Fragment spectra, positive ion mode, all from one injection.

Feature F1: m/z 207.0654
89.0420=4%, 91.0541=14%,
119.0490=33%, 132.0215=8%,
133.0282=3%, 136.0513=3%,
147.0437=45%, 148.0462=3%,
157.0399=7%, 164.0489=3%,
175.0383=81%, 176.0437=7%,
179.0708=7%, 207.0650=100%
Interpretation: [M+H-H2O]+ of C11H12O5, probably Sinapic acid, COc1cc(C=CC(=O)O)cc(OC)c1O. Class: Cinnamic acids and derivatives. Observed at 161 s.
Peak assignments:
  91.0541: C7H7+ benzyl/tropylium
  119.0490: C8H7O+ (loss of C3H4O3)
  147.0437: C9H7O2+ coumaroyl acylium
  175.0383: C10H7O3+ (loss of CH4O)
  179.0708: C10H11O3+ (loss of CO)
  207.0650: C11H11O4+ precursor
Candidates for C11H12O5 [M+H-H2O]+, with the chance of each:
  Sinapic acid, COc1cc(C=CC(=O)O)cc(OC)c1O 82%
  none of these 18%

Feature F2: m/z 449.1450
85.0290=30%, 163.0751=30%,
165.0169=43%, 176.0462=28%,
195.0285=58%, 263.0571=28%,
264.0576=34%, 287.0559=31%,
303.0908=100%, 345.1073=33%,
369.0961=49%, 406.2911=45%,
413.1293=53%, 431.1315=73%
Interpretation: The ion is C22H25O10+. A better scan would help confirm this. Observed at 162 s.

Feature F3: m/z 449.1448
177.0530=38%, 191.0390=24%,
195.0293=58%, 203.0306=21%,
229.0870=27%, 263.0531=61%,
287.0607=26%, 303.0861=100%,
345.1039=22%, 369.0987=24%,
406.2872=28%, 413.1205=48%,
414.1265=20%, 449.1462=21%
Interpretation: The ion is C22H25O10+. A better scan would help confirm this. Observed at 164 s.

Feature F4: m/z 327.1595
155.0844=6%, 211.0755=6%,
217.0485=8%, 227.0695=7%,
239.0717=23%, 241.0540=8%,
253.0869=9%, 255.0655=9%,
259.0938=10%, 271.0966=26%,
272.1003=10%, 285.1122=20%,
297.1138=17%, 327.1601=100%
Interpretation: The ion is C20H23O4+. A better scan would help confirm this. Observed at 165 s.

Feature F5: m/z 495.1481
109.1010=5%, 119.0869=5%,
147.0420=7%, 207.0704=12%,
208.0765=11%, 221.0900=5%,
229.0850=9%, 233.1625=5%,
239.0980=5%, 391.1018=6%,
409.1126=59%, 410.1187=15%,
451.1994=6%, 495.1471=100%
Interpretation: Ion C21H28NaO12+, likely [M+Na]+ of C21H28O12; structure open. A better scan would help confirm this. Observed at 165 s.
Peak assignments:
  109.1010: C8H13+
  147.0420: C7H8NaO2+
  391.1018: C19H19O9+ (loss of C2H9NaO3)
  409.1126: C19H21O10+ (loss of C2H7NaO2)
  495.1471: C21H28NaO12+ precursor
Candidates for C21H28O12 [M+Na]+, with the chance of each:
  COc1cc(C=CC(=O)OCC2OC(OC(C)(C)C(=O)O)C(O)C(O)C2O)cc(OC)c1O 21%
  none of these 79%

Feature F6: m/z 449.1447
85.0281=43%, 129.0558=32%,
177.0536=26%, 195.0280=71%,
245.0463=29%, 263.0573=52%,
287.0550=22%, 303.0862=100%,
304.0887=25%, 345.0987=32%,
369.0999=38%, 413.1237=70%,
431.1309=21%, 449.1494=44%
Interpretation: Ion C22H25O10+, likely [M+H]+ of C22H24O10; structure open. Observed at 165 s.

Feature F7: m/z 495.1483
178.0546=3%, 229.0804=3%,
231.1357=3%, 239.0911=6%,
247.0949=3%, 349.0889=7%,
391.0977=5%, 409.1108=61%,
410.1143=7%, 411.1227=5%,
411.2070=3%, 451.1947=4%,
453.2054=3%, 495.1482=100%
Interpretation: Ion formula probably C21H28NaO12+. Observed at 166 s.
Peak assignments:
  231.1357: C13H20NaO2+
  239.0911: C12H15O5+
  247.0949: C12H16NaO4+
  349.0889: C15H18NaO8+ (loss of C6H10O4)
  409.1108: C17H22NaO10+ (loss of C4H6O2)
  495.1482: C21H28NaO12+ precursor
Candidates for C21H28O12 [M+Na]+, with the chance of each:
  COc1cc(C=CC(=O)OCC2OC(OC(C)(C)C(=O)O)C(O)C(O)C2O)cc(OC)c1O 21%
  none of these 79%

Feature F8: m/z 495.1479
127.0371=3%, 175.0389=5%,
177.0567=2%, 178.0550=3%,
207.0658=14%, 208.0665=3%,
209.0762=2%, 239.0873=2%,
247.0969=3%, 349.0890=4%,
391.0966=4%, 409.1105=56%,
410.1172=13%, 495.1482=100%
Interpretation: Likely COc1cc(C=CC(=O)OCC2OC(OC(C)(C)C(=O)O)C(O)C(O)C2O)cc(OC)c1O or a close isomer (C21H28O12, [M+Na]+). Observed at 167 s.
Peak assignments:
  127.0371: C4H8NaO3+
  175.0389: C10H7O3+
  207.0658: C11H11O4+
  247.0969: C14H15O4+
  349.0890: C15H18NaO8+ (loss of C6H10O4)
  409.1105: C17H22NaO10+ (loss of C4H6O2)
  495.1482: C21H28NaO12+ precursor
Candidates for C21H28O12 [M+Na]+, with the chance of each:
  COc1cc(C=CC(=O)OCC2OC(OC(C)(C)C(=O)O)C(O)C(O)C2O)cc(OC)c1O 71%
  none of these 29%

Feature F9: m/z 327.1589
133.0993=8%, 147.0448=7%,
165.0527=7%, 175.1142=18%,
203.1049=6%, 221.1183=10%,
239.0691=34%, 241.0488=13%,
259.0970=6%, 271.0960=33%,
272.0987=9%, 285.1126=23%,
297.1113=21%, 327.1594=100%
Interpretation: Ion C20H23O4+, likely [M+H]+ of C20H22O4; structure open. Observed at 169 s.

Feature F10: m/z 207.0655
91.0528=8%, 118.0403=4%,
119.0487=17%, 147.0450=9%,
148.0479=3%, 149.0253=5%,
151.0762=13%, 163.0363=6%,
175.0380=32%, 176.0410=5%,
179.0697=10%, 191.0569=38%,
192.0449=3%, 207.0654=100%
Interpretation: The ion is C11H11O4+. A better scan would help confirm this. Observed at 170 s.

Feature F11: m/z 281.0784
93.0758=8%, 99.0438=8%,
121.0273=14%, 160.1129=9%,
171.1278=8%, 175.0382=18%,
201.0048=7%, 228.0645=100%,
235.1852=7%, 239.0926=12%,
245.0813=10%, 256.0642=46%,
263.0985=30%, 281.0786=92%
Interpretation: Ion formula probably C15H14NaO4+. A better scan would help confirm this. Some main peaks are unassigned, so the spectrum may be mixed. Observed at 175 s.

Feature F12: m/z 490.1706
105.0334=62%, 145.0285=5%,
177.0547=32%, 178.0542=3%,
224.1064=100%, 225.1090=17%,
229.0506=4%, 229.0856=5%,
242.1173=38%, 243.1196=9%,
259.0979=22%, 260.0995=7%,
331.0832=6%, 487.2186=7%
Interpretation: Ion formula probably C24H28NO10+. Observed at 176 s.
Peak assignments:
  105.0334: C7H5O+
  145.0285: C9H5O2+
  177.0547: C10H9O3+
  224.1064: C15H14NO+
  229.0856: C14H13O3+
  242.1173: C15H16NO2+
Candidates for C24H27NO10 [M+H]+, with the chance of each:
  O=C(O)CC(=O)OCC1OC(OC(CNC(=O)c2ccccc2)c2ccccc2)C(O)C(O)C1O (in silico) 20%
  none of these 80%

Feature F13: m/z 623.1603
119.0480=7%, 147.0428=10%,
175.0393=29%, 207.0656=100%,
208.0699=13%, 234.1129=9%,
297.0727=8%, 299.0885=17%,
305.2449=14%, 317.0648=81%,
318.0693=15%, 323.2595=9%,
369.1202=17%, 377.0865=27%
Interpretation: [M+H]+ of C28H30O16; a weak lead is COc1cc(-c2oc3cc(O)cc(O)c3c(=O)c2OC2OC(COC(=O)CC(C)(O)CC(=O)O)C(O)C(O)C2O)ccc1O or something close to it. A better scan would help confirm this. Observed at 176 s.
Peak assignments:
  175.0393: C10H7O3+
  207.0656: C11H11O4+
  317.0648: C16H13O7+
  377.0865: C18H17O9+
Candidates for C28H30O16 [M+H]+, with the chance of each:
  COc1cc(-c2oc3cc(O)cc(O)c3c(=O)c2OC2OC(COC(=O)CC(C)(O)CC(=O)O)C(O)C(O)C2O)ccc1O 52%
  none of these 48%

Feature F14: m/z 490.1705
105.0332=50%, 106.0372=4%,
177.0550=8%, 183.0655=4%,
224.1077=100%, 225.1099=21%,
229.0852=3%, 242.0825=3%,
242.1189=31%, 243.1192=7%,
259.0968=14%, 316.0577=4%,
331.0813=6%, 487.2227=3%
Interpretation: Ion formula probably C24H28NO10+. Observed at 177 s.
Peak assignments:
  105.0332: C7H5O+
  177.0550: C10H9O3+
  183.0655: C9H11O4+
  224.1077: C15H14NO+
  259.0968: C15H15O4+
  331.0813: C17H15O7+ (loss of C7H13NO3)
Candidates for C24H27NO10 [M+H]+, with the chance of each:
  O=C(O)CC(=O)OCC1OC(OC(CNC(=O)c2ccccc2)c2ccccc2)C(O)C(O)C1O (in silico) 20%
  none of these 80%

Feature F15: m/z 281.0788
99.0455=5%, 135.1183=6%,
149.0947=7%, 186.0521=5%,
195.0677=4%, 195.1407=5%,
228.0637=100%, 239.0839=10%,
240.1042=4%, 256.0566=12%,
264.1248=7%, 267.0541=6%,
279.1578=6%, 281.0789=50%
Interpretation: Ion formula probably C15H14NaO4+. A better scan would help confirm this. Some main peaks are unassigned, so the spectrum may be mixed. Observed at 177 s.

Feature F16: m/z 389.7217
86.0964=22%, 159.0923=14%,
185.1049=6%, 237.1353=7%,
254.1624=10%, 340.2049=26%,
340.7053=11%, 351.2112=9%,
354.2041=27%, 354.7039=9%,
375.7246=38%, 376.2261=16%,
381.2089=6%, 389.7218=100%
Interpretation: By mass alone: 159.0923 C10H11N2+, 86.0964 C5H12N+. Observed at 178 s.

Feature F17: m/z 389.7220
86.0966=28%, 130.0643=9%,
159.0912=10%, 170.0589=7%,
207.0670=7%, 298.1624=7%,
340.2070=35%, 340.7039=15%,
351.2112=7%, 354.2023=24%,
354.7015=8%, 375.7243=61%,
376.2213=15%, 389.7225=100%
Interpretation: By mass alone: 159.0912 C10H11N2+, 86.0966 C5H12N+. Observed at 180 s.

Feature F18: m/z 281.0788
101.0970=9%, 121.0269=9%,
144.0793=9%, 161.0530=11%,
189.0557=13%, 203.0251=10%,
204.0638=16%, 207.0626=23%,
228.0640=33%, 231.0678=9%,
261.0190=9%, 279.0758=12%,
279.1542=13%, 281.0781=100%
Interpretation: Ion formula probably C15H14NaO4+. A better scan would help confirm this. Observed at 180 s.

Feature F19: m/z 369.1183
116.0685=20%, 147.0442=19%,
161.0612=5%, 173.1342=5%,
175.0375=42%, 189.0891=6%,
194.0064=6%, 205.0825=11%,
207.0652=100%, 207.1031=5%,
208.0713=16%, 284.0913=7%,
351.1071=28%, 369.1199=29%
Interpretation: Ion C17H21O9+, likely [M+H]+ of C17H20O9; structure open. Class: Cinnamic acids and derivatives. Observed at 181 s.
Peak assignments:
  147.0442: C9H7O2+
  207.0652: C11H11O4+ (loss of C6H10O5)
  351.1071: C17H19O8+ (loss of H2O)
  369.1199: C17H21O9+ precursor

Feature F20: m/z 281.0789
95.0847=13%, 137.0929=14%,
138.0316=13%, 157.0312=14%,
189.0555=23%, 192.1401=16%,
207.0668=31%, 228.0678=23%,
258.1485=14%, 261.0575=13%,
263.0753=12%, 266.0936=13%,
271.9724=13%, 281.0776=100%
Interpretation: Ion formula probably C15H14NaO4+. A better scan would help confirm this. Observed at 181 s.

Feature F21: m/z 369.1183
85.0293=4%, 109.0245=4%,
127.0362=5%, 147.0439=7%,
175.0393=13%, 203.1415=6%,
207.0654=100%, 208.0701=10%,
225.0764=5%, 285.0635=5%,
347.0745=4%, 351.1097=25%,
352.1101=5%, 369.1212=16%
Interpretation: Ion C17H21O9+, likely [M+H]+ of C17H20O9; structure open. A better scan would help confirm this. Observed at 182 s.
Peak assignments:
  147.0439: C9H7O2+
  175.0393: C10H7O3+ (loss of C7H14O6)
  207.0654: C11H11O4+ (loss of C6H10O5)
  225.0764: C11H13O5+ (loss of C6H8O4)
  369.1212: C17H21O9+ precursor

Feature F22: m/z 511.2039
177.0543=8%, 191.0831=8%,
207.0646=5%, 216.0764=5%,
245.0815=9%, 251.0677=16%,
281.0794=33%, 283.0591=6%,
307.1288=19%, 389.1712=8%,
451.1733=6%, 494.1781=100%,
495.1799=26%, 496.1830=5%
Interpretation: Precursor loses NH3 to 494.1781. Tentative formulas, best first: C25H32N2NaO8+ 0.20. Observed at 183 s.

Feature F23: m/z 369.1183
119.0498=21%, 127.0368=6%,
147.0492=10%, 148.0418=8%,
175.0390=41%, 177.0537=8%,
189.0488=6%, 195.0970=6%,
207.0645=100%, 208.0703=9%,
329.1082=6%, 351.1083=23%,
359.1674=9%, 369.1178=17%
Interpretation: Ion C17H21O9+, likely [M+H]+ of C17H20O9; structure open. Class: Cinnamic acids and derivatives. Observed at 185 s.
Peak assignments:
  119.0498: C8H7O+
  175.0390: C10H7O3+ (loss of C7H14O6)
  207.0645: C11H11O4+ (loss of C6H10O5)
  351.1083: C17H19O8+ (loss of H2O)
  369.1178: C17H21O9+ precursor

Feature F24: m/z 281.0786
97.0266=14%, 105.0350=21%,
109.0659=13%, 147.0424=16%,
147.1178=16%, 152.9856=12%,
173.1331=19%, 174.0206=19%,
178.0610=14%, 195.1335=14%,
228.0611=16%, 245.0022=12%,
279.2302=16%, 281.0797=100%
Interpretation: Ion formula probably C15H14NaO4+. Observed at 185 s.

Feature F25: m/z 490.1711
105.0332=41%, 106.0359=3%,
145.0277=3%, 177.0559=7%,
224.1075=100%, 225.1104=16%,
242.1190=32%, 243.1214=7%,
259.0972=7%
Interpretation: Ion formula probably C24H28NO10+. Observed at 185 s.
Peak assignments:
  105.0332: C7H5O+
  224.1075: C15H14NO+
  259.0972: C15H15O4+

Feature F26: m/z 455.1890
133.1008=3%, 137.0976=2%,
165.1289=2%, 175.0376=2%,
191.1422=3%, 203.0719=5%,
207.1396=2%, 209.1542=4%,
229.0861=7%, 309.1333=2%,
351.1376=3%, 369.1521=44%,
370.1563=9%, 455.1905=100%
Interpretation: Ion C20H32NaO10+, likely [M+Na]+ of C20H32O10; structure open. Observed at 185 s.
Peak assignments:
  133.1008: C10H13+
  175.0376: C8H8NaO3+
  209.1542: C13H21O2+
  229.0861: C14H13O3+
  309.1333: C16H21O6+ (loss of C4H11NaO4)
  369.1521: C16H26NaO8+ (loss of C4H6O2)
  455.1905: C20H32NaO10+ precursor

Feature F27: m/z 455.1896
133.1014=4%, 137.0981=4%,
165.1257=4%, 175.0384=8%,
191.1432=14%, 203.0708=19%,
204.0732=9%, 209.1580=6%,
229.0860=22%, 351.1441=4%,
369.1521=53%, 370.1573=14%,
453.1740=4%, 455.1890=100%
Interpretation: Ion C20H32NaO10+, likely [M+Na]+ of C20H32O10; structure open. Observed at 187 s.
Peak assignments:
  133.1014: C10H13+
  165.1257: C9H18NaO+
  175.0384: C10H7O3+
  191.1432: C13H19O+
  203.0708: C12H11O3+
  229.0860: C14H13O3+
  351.1441: C18H23O7+ (loss of C2H9NaO3)
  369.1521: C16H26NaO8+ (loss of C4H6O2)
  455.1890: C20H32NaO10+ precursor

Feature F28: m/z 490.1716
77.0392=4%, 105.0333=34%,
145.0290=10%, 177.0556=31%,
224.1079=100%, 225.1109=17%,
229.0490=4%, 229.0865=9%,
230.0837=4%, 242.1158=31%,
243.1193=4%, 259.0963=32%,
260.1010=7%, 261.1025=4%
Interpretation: Ion formula probably C24H28NO10+. Observed at 187 s.
Peak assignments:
  77.0392: C6H5+
  105.0333: C7H5O+
  145.0290: C9H5O2+
  177.0556: C10H9O3+
  224.1079: C15H14NO+
  229.0490: C13H9O4+
  229.0865: C14H13O3+
  242.1158: C12H18O5+•
  259.0963: C15H15O4+
Candidates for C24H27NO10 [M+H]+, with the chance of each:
  O=C(O)CC(=O)OCC1OC(OC(CNC(=O)c2ccccc2)c2ccccc2)C(O)C(O)C1O (in silico) 20%
  none of these 80%

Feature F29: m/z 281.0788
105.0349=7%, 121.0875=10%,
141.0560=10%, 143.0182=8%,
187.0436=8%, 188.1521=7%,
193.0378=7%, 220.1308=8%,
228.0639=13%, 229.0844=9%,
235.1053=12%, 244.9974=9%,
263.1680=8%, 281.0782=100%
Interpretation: Ion formula probably C15H14NaO4+. A better scan would help confirm this. Observed at 189 s.

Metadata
Organism: Citrus sinensis
MS platform: maXis 4G
Preparation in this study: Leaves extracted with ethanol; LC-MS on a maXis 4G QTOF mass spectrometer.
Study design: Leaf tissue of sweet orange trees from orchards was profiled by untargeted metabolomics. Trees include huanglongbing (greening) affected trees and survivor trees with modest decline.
Method: maXis 4G LC-MS
Material: leaf
Extract: ethanol
Data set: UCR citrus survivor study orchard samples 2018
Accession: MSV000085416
